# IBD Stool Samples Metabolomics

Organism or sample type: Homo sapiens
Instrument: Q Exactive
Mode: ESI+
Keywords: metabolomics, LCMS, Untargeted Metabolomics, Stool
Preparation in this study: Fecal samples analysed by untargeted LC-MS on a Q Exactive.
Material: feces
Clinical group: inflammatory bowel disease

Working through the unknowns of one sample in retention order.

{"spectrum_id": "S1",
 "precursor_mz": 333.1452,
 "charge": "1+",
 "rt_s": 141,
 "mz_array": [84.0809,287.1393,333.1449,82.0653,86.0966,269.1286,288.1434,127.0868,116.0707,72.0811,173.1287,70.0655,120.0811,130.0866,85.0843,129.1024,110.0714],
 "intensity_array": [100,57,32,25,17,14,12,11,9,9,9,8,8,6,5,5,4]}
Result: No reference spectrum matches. Ranked ion formulas (unconfirmed): C17H21N2O5+, score 0.89. The first would be C17H20N2O5 as [M+H]+. Under C17H21N2O5+: main product ions: 287.1393 C16H19N2O3+, 86.0966 C5H12N+, 84.0809 C5H10N+, 82.0653 C5H8N+. Mass differences fit CH2O2 to 287.1393, CH2O2 + H2O to 269.1286.

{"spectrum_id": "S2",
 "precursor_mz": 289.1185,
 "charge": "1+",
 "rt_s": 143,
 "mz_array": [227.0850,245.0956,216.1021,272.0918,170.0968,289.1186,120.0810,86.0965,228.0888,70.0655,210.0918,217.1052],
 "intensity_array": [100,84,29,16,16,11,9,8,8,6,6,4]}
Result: Assigned ions: 272.0918 C15H14NO4+, 216.1021 C13H14NO2+, 170.0968 C12H12N+. Likely formula C15H16N2O4 ([M+H]+, ion C15H17N2O4+). Some main peaks are unassigned, so the spectrum may be mixed.

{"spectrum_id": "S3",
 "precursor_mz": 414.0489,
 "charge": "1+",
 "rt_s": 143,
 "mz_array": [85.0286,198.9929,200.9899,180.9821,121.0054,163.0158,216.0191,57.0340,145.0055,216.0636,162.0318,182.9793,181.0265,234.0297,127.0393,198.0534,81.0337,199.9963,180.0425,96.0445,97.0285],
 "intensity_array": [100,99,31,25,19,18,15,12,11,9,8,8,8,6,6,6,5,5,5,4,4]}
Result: Main product ions: 198.9929 C6H9Cl2O3+, 180.9821 C6H7Cl2O2+, 85.0286 C4H5O2+. [M+NH4]+ of C12H19Cl3O8; probably Sucralose, OCC1OC(OC2(CCl)OC(CCl)C(O)C2O)C(O)C(O)C1Cl or a near isomer. Class: Organooxygen compounds.
Possible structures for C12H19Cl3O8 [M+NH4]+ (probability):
  0.46 Sucralose, OCC1OC(OC2(CCl)OC(CCl)C(O)C2O)C(O)C(O)C1Cl
  0.08 OCC1OC(CCl)(OC2OC(CCl)C(Cl)C(O)C2O)C(O)C1O
  0.06 OC1C(CCl)OC(OC2(CCl)OC(CCl)C(O)C2O)C(O)C1O
  0.05 OCC1(OC2OC(CCl)C(Cl)C(O)C2O)OC(CCl)C(O)C1O
  0.35 other

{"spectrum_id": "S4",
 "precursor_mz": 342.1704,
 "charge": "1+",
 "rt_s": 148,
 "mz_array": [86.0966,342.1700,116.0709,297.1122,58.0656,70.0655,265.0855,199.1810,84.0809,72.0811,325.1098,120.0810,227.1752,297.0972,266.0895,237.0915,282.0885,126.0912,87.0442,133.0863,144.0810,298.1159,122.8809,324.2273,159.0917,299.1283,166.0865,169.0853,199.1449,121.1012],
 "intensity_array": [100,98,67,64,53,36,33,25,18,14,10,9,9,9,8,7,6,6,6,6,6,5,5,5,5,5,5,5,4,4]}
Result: Assigned ions: 297.1122 C18H17O4+, 265.0855 C17H13O3+, 116.0709 C5H10NO2+, 86.0966 C5H12N+, 70.0655 C4H8N+, 58.0656 C3H8N+. Likely formula C20H24NO4 ([M]+, ion C20H24NO4+).
Possible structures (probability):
  0.11 Magnoflorine, COc1cc2c3c(c1[O-])-c1c(ccc(OC)c1O)CC3[N+](C)(C)CC2 as [M]+
  0.07 COc1cc2c(cc1O)CC1c3c(cc(O)c(OC)c3-2)CC[N+]1(C)C as [M]+
  0.06 CCN1CCc2cc(OC)c(O)c3c2C1Cc1cc(O)c(OC)cc1-3 as [M+H]+
  0.05 COc1ccc2c(c1O)-c1c(OC)c(O)cc3c1C(C2)[N+](C)(C)CC3 as [M]+
  0.04 COc1cc2c3c(c1O)-c1c(ccc(O)c1OC)CC3[N+](C)(C)CC2 as [M]+
  0.67 other

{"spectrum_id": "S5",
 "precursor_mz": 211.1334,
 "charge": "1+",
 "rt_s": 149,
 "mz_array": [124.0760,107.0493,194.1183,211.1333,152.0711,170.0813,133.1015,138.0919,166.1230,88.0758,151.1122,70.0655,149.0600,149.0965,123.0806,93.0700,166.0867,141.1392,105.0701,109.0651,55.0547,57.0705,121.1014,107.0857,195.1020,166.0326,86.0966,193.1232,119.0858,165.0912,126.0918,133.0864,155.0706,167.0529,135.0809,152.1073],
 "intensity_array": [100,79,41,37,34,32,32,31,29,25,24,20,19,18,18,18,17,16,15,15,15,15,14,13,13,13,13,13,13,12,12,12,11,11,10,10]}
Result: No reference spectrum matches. Formula: undetermined. Mass differences fit H2O to 193.1232, C2H6O to 165.0912, C2H4O2 to 151.1122, C6H6 to 133.0864. Fragments with one fitting formula: 152.0711 C8H10NO2+, 133.1015 C10H13+, 107.0493 C7H7O+.

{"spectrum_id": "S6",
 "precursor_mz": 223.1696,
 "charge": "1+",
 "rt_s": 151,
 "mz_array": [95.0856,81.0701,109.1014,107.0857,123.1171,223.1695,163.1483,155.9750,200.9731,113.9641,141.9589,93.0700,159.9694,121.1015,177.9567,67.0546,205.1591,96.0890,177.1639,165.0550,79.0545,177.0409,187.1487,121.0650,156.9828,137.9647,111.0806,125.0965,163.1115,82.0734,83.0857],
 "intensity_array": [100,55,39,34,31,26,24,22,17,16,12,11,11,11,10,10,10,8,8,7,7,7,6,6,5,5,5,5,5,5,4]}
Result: Fragment formulas: 109.1014 C8H13+, 95.0856 C7H11+, 81.0701 C6H9+. Likely formula C14H22O2 ([M+H]+, ion C14H23O2+).

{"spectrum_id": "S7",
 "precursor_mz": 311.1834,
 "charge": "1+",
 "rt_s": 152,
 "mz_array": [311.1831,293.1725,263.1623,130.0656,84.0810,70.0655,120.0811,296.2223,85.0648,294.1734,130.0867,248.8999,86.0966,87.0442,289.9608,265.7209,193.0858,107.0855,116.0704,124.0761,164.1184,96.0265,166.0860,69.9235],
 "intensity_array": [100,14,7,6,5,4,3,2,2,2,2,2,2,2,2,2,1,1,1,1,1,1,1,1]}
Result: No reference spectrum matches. Ranked ion formulas (unconfirmed): C13H23N6O3+, score 0.66. The first would be C13H22N6O3 as [M+H]+. Under C13H23N6O3+: fragment formulas: 293.1725 C13H21N6O2+, 263.1623 C12H19N6O+, 130.0656 C9H8N+, 84.0810 C5H10N+. Mass differences fit H2O to 293.1725.

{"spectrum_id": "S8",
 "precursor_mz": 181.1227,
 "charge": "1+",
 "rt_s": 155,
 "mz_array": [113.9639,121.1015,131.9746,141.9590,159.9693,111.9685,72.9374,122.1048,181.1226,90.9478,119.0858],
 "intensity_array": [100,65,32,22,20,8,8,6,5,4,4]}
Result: Composition C11H17O2+; not identified further. May be an in-source fragment. Some main peaks are unassigned, so the spectrum may be mixed.

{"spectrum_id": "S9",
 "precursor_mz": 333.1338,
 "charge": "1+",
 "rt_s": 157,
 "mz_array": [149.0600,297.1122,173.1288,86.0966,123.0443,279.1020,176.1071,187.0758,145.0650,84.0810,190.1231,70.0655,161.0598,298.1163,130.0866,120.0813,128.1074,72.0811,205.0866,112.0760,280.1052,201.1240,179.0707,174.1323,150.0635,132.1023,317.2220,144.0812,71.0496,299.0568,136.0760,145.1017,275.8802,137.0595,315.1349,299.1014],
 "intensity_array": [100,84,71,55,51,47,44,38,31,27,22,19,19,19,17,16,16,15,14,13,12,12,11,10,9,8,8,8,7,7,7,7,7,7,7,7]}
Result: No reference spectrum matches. Formula: undetermined. Mass differences fit 2 H2O to 297.1122, 3 H2O to 279.1020, C6H10O4 to 187.0758. Fragments with one fitting formula: 173.1288 C8H17N2O2+, 123.0443 C7H7O2+, 86.0966 C5H12N+.

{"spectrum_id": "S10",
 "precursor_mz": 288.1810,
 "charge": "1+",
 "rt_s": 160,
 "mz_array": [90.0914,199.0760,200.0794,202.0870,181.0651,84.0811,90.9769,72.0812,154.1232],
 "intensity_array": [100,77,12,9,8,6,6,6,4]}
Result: Tentative composition C14H26NO5+. This scan alone may not settle the call.

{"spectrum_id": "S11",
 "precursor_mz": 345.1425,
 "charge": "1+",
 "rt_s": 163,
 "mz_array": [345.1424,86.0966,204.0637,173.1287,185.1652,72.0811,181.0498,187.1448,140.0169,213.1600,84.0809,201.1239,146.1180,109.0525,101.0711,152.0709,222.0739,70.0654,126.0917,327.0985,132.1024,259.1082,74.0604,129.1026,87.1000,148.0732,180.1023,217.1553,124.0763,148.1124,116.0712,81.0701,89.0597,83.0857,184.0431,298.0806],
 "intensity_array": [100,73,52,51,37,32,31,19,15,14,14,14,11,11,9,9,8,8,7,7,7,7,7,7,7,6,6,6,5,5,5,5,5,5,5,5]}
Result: Main product ions: 204.0637 C9H11NNaO3+, 86.0966 C5H12N+. Tentative composition C16H22N2NaO5+.

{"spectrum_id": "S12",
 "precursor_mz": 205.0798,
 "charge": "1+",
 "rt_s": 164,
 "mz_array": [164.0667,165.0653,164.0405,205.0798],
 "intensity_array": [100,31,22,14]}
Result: Likely formula C11H12N2S ([M+H]+, ion C11H13N2S+). This scan alone may not settle the call.
Possible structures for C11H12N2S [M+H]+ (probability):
  0.05 1-methyl-2-prop-2-enylsulfanylbenzimidazole, C=CCSc1nc2ccccc2n1C
  0.04 6-methyl-2-prop-2-enylsulfanyl-1H-benzimidazole, C=CCSc1nc2ccc(C)cc2[nH]1
  0.03 6-methyl-3-prop-2-enyl-1,3-benzothiazol-2-imine, C=CCn1c(=N)sc2cc(C)ccc21
  0.88 other

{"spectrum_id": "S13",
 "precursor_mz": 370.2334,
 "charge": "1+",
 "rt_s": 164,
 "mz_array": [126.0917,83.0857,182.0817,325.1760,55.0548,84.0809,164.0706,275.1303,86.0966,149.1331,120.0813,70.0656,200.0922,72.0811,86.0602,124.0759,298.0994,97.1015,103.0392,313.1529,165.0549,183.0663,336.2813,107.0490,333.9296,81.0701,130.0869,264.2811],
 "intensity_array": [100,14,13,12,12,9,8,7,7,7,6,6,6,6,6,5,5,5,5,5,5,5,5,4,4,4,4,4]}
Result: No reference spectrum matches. Ranked ion formulas (unconfirmed): C18H32N3O5+, score 0.13. Mass differences fit C2H7N to 325.1760. Fragments with one fitting formula: 126.0917 C7H12NO+, 83.0857 C6H11+, 55.0548 C4H7+.

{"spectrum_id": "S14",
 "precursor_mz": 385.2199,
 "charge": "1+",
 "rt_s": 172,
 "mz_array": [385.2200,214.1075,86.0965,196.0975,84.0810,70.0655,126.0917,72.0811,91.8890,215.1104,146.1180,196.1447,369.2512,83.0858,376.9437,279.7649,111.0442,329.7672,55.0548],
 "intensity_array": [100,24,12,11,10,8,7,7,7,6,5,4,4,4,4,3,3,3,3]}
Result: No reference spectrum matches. Formula: undetermined. Fragments with one fitting formula: 86.0965 C5H12N+, 84.0810 C5H10N+, 70.0655 C4H8N+.

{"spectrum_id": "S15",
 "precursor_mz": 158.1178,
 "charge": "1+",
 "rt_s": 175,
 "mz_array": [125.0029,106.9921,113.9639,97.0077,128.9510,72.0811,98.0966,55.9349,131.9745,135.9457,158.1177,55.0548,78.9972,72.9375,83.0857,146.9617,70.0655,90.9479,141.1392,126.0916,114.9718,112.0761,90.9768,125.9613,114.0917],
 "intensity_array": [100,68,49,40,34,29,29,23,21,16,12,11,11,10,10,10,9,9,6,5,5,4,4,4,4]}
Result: Fragment formulas: 98.0966 C6H12N+, 72.0811 C4H10N+. Likely formula C8H15NO2 ([M+H]+, ion C8H16NO2+). Some main peaks are unassigned, so the spectrum may be mixed.

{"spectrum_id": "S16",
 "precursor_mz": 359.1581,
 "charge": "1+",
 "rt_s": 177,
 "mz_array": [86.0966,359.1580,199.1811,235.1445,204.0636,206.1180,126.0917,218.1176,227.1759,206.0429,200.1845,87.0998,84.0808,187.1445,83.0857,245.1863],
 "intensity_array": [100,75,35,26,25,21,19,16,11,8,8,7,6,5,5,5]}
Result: Likely formula C17H24N2O5 ([M+Na]+, ion C17H24N2NaO5+). This scan alone may not settle the call.
